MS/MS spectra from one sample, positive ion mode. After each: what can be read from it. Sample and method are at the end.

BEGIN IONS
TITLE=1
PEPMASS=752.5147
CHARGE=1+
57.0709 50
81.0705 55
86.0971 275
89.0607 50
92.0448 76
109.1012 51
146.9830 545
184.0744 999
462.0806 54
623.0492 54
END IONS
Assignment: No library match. No confident formula. Small ions: 109.1012 C8H13+, 89.0607 C4H9O2+, 86.0971 C5H12N+, 81.0705 C6H9+. RT 680 s.

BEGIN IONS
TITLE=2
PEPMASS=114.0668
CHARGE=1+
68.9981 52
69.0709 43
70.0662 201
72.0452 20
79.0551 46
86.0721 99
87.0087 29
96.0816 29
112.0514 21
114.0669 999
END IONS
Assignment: Ion formula C4H8N3O+; adduct and structure open. RT 304 s.

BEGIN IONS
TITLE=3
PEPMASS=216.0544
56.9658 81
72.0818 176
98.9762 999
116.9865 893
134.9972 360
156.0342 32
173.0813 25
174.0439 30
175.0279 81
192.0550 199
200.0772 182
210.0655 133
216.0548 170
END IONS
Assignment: Reads as calcium adduct ion (CaC7H14NO4+). RT 91 s.

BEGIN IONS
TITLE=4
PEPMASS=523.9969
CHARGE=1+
92.0428 120
97.0292 100 C5H5O2+
152.0573 999
153.0605 41
279.2101 20
331.0451 23
498.7170 26
499.0588 24
END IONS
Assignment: [M+H]+ of C10H16N5O14P3; a weak lead is Guanosine triphosphate, Nc1nc2c(ncn2C2OC(COP(=O)(O)OP(=O)(O)OP(=O)(O)O)C(O)C2O)c(=O)[nH]1 or something close to it. RT 555 s.
Ranked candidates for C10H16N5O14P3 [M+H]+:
- Guanosine triphosphate, Nc1nc2c(ncn2C2OC(COP(=O)(O)OP(=O)(O)OP(=O)(O)O)C(O)C2O)c(=O)[nH]1 (17%)
- 8-hydroxy-ATP, Nc1ncnc2c1nc(O)n2C1OC(COP(=O)(O)OP(=O)(O)OP(=O)(O)O)C(O)C1O (7%)
- Nc1ncnc2c1N1OC1N2C1OC(COP(=O)(O)OP(=O)(O)OP(=O)(O)O)C(O)C1O (6%)
- N=c1nc(O)c2ncn(C3OC(COP(=O)(O)OP(=O)(O)O)C(OP(=O)(O)O)C3O)c2[nH]1 (4%)
- not listed (66%)

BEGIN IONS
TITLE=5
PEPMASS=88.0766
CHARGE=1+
56.9973 10
68.9982 27
69.0709 14
70.0662 327 C4H8N+ (loss of H2O)
72.0984 12
86.0610 43
88.0766 999 precursor
END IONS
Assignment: Ion formula probably C4H10NO+. RT 1 s.

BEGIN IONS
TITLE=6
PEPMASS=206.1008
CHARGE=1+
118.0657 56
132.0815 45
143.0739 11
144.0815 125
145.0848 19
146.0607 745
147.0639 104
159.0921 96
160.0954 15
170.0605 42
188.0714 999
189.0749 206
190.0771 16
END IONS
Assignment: [M+H]+ of C11H12N2O2, probably Tryptophan, NC(Cc1c[nH]c2ccccc12)C(=O)O. What was isolated is the M+1 isotope of that ion. RT 368 s.

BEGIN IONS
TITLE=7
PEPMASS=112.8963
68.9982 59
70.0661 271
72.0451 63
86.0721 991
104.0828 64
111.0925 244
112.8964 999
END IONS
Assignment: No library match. No confident formula. RT 76 s.

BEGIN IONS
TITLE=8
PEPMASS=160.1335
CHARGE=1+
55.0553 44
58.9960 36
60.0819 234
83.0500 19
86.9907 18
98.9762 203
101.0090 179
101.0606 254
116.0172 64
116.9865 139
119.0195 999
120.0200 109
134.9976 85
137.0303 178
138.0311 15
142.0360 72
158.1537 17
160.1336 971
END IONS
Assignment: Ion formula probably C8H18NO2+. The call may need more than this one scan. Much of the strong signal is not assigned to this ion. RT 88 s.

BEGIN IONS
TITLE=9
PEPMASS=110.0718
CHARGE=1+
55.0191 7
56.0505 47 C3H6N+ (loss of C2H2N2)
67.0552 19
68.9981 223
69.0710 11
70.0662 14
81.0456 49 C4H5N2+ (loss of CH3N)
82.0535 15
82.0658 17
83.0613 551 C4H7N2+ (loss of HCN)
84.0647 15
93.0456 369 C5H5N2+ (loss of NH3)
110.0720 999 precursor
END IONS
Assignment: C5H8N3+; most likely C5H7N3 as [M+H]+. No structure assigned. RT 85 s.
Ranked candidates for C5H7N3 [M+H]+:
- 2-(1H-imidazol-5-yl)ethenamine, NC=Cc1cnc[nH]1 (7%)
- 3,4-diaminopyridine, N=c1cc[nH]cc1N (4%)
- not listed (89%)

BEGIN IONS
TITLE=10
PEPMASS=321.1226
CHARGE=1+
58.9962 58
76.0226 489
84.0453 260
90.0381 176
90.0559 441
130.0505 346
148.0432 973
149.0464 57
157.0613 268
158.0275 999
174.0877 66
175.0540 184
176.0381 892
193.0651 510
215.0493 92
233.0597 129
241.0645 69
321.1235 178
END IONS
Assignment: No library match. Candidate ion formulas, none certain: C11H21N4O5S+ (98% of fragment height). Small ions: 174.0877 C6H12N3O3+, 157.0613 C6H9N2O3+, 130.0505 C5H8NO3+, 90.0559 C3H8NO2+, 84.0453 C4H6NO+. RT 118 s.

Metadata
Species: Homo sapiens
Mass spectrometer: Q Exactive
Sample metadata: material: cultured cells
Dataset: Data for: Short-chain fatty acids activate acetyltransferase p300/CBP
